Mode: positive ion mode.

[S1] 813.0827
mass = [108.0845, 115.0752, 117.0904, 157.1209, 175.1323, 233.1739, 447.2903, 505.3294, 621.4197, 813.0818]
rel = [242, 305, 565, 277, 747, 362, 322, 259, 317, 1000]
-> Fragments with one fitting formula: 115.0752 C6H11O2+. Observed at 508 s.

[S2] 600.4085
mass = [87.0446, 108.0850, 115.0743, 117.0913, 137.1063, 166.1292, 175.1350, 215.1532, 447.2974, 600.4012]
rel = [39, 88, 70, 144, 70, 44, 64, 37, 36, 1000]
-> Fragments with one fitting formula: 137.1063 C8H13N2+, 117.0913 C6H13O2+, 87.0446 C4H7O2+. Observed at 510 s.

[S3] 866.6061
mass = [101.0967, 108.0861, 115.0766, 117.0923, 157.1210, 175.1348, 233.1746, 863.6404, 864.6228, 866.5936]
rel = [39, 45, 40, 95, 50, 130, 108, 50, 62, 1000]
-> Unassigned. Observed at 510 s.
